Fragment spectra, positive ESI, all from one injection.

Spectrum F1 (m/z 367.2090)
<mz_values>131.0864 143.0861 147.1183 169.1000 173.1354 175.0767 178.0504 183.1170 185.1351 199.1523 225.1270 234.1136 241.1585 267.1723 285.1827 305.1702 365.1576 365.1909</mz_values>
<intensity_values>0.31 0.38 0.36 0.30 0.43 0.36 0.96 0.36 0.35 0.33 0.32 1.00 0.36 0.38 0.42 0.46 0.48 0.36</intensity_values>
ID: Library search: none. No formula scored well. Low-mass fragments fit 147.1183 C11H15+, 143.0861 C11H11+, 131.0864 C10H11+. Observed at 3.2 min.

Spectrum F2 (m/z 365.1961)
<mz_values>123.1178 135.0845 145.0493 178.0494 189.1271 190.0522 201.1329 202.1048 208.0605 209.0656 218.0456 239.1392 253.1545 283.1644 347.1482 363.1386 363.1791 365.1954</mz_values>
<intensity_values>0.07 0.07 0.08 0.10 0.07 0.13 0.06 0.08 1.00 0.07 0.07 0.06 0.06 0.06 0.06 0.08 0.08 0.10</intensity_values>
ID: Best ion formula, uncertain: C20H29O6+. A better scan would help confirm this. Some main peaks are unassigned, so the spectrum may be mixed. Observed at 3.1 min.

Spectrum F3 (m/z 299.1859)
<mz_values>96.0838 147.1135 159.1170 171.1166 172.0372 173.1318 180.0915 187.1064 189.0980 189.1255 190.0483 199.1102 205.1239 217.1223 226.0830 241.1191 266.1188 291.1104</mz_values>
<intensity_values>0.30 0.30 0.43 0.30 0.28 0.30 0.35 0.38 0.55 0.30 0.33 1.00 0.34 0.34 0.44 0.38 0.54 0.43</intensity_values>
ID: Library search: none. No formula scored well. Observed at 3.4 min.

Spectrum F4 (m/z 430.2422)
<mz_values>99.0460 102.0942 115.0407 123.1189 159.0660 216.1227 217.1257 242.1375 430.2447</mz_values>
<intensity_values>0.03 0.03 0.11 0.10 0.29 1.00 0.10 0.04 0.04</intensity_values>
<annotation>"" "" "" "" "C7H11O4+ (*CCOC(=O)CCC(=O)OC)" "C10H18NO4+" "" "" "C21H36NO8+ precursor"</annotation>
ID: [M+H]+ of C21H35NO8, probably COC(=O)CCC(=O)OCCN1C(C)(C)CC(OC(=O)CCC(=O)OC)CC1(C)C. Likely class: Carboxylic acids and derivatives. Observed at 3.3 min.
Chance of each structure for C21H35NO8 [M+H]+: 78% COC(=O)CCC(=O)OCCN1C(C)(C)CC(OC(=O)CCC(=O)OC)CC1(C)C | 22% something else

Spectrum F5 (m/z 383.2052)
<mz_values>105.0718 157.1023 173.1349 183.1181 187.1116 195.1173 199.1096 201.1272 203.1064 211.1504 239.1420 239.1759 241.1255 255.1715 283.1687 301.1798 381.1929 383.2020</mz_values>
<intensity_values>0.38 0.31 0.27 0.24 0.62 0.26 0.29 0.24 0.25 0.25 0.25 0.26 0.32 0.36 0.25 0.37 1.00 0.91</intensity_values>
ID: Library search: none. No formula scored well. Low-mass fragments fit 157.1023 C12H13+. Observed at 3.0 min.

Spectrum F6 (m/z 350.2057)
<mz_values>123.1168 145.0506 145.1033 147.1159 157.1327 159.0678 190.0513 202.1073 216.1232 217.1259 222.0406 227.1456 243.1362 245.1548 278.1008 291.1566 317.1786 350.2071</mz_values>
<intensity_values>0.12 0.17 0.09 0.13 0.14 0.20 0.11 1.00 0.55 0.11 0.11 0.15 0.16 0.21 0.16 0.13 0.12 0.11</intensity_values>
<annotation>"C9H15+" "C6H9O4+" "" "" "" "C10H9NO+•" "C10H8NO3+" "C9H16NO4+" "C10H18NO4+" "" "" "C16H19O+" "C11H19N2O4+" "C16H21O2+" "" "" "" "C18H28N3O4+ precursor"</annotation>
ID: Best ion formula, uncertain: C18H28N3O4+. A better scan would help confirm this. Observed at 3.1 min.

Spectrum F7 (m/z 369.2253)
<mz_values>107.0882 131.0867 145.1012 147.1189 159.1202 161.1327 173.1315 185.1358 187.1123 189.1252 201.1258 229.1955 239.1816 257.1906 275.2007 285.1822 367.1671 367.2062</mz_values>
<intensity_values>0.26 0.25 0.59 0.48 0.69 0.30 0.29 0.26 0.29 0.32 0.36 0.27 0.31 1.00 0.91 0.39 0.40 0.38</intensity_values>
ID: Best ion formula, uncertain: C20H33O6+. Observed at 3.3 min.

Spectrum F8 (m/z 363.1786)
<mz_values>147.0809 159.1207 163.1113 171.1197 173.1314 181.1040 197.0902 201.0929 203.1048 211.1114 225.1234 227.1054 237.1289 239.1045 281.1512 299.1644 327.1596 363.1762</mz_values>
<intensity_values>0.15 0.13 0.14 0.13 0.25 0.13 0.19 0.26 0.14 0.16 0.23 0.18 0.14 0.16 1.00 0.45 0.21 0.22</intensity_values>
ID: Likely formula C20H26O6 ([M+H]+, ion C20H27O6+). Observed at 3.0 min.

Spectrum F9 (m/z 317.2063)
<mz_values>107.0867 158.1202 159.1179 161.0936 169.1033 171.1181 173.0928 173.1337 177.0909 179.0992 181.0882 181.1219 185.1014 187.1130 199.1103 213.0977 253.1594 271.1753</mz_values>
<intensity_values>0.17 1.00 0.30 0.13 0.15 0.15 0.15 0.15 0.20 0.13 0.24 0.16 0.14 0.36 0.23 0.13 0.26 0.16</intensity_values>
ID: The ion is C15H29N2O5+. A better scan would help confirm this. Observed at 3.1 min.

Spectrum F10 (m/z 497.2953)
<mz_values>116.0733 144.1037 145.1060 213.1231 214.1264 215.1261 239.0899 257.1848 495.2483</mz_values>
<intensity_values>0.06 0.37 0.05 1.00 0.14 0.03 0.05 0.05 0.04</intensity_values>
<annotation>"" "C7H14NO2+" "" "C10H17N2O3+" "" "" "C7H15N2O7+" "" ""</annotation>
ID: Likely formula C24H40N4O7 ([M+H]+, ion C24H41N4O7+). Likely class: Polypeptides. Observed at 2.9 min.

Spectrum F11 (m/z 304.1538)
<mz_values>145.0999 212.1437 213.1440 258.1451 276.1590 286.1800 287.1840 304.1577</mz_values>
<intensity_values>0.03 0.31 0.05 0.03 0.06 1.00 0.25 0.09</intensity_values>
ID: Best ion formula, uncertain: C17H22NO4+. Some main peaks are unassigned, so the spectrum may be mixed. Observed at 3.2 min.

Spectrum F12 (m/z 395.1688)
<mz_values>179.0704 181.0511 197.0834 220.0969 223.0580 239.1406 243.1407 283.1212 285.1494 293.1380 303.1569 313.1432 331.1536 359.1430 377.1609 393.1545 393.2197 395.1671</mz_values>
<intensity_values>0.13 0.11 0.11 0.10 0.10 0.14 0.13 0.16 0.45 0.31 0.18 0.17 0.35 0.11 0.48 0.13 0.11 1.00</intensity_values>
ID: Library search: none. Tentative formulas, best first: C14H28N4O7P+, score 0.47. Losses from the precursor: H2O to 377.1609, CH2O2 + H2O to 331.1536. Observed at 3.3 min.

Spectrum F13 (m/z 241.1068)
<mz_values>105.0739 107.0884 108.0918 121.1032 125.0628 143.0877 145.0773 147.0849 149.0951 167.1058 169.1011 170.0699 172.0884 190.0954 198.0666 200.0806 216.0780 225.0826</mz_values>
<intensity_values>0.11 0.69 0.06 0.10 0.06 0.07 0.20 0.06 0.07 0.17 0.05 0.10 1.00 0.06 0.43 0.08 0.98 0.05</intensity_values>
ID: Best ion formula, uncertain: C13H13N4O+. Some main peaks are unassigned, so the spectrum may be mixed. Observed at 3.3 min.

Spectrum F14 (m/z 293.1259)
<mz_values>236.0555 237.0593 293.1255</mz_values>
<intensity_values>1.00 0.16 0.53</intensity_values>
<annotation>"C12H9N2NaO2+•" "" "C16H18N2NaO2+ precursor"</annotation>
ID: [M+Na]+ of C16H18N2O2, probably Quinolactacin A, CCC(C)C1N=C(O)c2c1n(C)c1ccccc1c2=O. Likely class: Quinolines and derivatives. Observed at 3.4 min.
Chance of each structure for C16H18N2O2 [M+Na]+: 83% Quinolactacin A, CCC(C)C1N=C(O)c2c1n(C)c1ccccc1c2=O | 17% something else

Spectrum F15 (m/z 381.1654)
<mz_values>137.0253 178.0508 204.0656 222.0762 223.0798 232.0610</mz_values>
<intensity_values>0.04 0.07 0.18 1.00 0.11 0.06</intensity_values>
<annotation>"" "C9H8NO3+" "C11H10NO3+" "C11H12NO4+" "" "C12H10NO4+"</annotation>
ID: Likely formula C18H24N2O7 ([M+H]+, ion C18H25N2O7+). Likely class: Carboxylic acids and derivatives. Observed at 3.2 min.

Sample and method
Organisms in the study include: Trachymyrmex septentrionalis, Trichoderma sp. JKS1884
Mass spectrometer: maXis
Material: fungus garden
Treatment: untreated (dry)
Extract: dichloromethane:methanol 2:1
Time: day 4
Study: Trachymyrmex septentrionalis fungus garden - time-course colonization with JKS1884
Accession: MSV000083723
